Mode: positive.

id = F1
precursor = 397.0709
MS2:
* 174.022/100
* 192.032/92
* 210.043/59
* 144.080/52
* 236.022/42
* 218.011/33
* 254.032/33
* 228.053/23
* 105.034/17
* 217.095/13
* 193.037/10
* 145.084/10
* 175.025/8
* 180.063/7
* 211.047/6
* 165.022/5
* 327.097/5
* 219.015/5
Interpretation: Candidate ion formulas, none certain: C16H17N2O8S+ (score 0.23, explains 100%). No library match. tR 117 s.

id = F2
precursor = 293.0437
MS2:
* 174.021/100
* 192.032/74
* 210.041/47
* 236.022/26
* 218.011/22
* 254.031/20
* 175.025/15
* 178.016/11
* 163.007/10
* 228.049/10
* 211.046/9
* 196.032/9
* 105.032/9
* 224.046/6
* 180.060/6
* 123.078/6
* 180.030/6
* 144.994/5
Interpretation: Precursor loses C2H5NO2 to 218.011. Candidate ion formulas, none certain: C9H13N2O7S+ (score 0.32, explains 94%). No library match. tR 119 s.

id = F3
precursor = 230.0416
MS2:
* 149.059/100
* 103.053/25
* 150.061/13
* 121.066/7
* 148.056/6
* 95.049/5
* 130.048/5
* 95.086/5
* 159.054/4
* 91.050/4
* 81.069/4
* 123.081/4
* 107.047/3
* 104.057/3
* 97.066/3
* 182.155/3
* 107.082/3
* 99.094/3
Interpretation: Candidate ion formulas, none certain: C8H12N3OS2+ (score 0.17, explains 60%); C10H13ClNOS+ (score 0.09, explains 57%). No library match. tR 132 s.

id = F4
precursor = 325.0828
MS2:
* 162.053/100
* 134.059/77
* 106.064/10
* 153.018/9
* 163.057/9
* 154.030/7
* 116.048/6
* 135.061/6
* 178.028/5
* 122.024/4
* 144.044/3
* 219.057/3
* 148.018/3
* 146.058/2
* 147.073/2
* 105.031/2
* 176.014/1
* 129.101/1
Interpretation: Fragment formulas: 134.059 C8H8NO+, 106.064 C7H8N+. Ion C14H17N2O5S+, likely [M+H]+ of C14H16N2O5S; structure open. Class: Carboxylic acids and derivatives. tR 160 s.

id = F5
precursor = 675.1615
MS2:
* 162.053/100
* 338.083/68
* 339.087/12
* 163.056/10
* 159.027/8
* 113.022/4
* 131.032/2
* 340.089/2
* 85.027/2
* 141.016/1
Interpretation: Tentative composition C30H31N2O16+. tR 164 s.

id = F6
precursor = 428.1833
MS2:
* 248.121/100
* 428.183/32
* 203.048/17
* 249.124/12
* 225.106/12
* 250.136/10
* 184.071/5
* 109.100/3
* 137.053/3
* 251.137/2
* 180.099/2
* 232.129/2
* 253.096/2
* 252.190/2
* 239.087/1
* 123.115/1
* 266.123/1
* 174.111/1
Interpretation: Precursor loses C6H12O6 to 248.121, C8H13NO5 to 225.106. Candidate ion formulas, none certain: C22H26N3O6+ (score 0.16, explains 91%). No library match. tR 184 s.

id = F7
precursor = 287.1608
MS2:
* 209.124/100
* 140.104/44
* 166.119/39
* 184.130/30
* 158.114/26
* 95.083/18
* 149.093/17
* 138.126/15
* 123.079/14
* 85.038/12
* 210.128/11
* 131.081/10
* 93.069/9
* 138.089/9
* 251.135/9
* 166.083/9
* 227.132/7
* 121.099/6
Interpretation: Tentative composition C13H23N2O5+. This spectrum alone may not be enough to confirm it. tR 185 s.

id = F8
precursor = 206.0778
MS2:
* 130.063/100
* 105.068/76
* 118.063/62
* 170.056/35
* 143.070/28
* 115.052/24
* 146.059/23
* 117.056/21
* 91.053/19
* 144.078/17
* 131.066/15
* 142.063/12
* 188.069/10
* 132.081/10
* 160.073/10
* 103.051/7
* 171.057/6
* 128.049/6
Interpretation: Precursor loses 2 H2O to 170.056, CH2O2 + H2O to 142.063. Formula: undetermined. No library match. tR 194 s.

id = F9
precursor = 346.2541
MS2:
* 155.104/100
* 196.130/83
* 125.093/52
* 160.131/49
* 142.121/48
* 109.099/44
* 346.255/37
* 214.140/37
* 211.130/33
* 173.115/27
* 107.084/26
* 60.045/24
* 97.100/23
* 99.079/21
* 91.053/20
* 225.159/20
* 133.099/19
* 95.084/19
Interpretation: By mass alone: 97.100 C7H13+, 60.045 C2H6NO+. Formula: undetermined. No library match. tR 250 s.

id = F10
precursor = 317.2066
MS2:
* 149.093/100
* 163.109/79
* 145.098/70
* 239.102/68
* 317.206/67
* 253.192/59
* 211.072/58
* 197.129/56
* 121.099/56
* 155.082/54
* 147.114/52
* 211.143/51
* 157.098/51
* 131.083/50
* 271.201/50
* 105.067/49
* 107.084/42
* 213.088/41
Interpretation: Precursor loses CH2O2 to 271.201, CH2O2 + H2O to 253.192. Tentative composition C15H29N2O5+. This spectrum alone may not be enough to confirm it. tR 253 s.

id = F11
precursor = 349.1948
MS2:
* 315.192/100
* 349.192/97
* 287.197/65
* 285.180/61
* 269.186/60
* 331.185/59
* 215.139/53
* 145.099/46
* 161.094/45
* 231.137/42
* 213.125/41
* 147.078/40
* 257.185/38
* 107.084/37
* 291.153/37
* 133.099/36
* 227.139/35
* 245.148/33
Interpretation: Precursor loses H2O to 331.185, CH2O2 + H2O to 285.180. Formula: undetermined. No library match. tR 256 s.

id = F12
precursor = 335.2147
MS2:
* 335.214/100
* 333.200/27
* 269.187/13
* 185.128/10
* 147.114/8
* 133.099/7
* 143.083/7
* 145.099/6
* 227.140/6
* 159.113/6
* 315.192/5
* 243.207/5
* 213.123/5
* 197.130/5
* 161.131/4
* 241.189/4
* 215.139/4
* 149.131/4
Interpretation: Formula: undetermined. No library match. tR 335 s.

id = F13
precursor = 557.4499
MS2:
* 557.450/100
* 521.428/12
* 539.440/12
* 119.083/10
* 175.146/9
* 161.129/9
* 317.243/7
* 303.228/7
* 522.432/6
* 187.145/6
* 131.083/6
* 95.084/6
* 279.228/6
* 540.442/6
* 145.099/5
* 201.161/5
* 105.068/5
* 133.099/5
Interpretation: Precursor loses H2O to 539.440, 2 H2O to 521.428. Tentative composition C36H61O4+. This scan alone may not settle the call. tR 395 s.

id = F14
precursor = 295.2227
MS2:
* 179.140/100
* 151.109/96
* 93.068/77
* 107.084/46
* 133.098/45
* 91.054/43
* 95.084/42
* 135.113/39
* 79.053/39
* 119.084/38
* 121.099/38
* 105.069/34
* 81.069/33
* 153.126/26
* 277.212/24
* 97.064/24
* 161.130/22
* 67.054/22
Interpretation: Precursor loses H2O to 277.212. Formula: undetermined. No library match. tR 403 s.

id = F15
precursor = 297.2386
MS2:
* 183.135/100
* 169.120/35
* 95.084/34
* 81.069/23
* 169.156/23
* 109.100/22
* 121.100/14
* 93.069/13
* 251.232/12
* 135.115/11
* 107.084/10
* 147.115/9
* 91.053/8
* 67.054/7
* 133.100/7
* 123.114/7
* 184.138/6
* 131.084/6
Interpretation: Precursor loses CH2O2 to 251.232. Main product ions: 121.100 C9H13+, 109.100 C8H13+, 95.084 C7H11+, 81.069 C6H9+. The ion is C18H33O3+. Some main peaks are unassigned, so the spectrum may be mixed. tR 422 s.

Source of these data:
Source: Mus musculus
Instrument: maXis
Preparation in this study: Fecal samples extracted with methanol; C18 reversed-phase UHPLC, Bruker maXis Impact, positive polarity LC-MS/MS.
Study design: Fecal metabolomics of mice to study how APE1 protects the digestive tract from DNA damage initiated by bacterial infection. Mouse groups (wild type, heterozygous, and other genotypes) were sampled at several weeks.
Run details: material: feces; method: C18 RP-UHPLC, positive mode, maXis Impact; extract: methanol
Dataset: SEED Mouse Fecal
MassIVE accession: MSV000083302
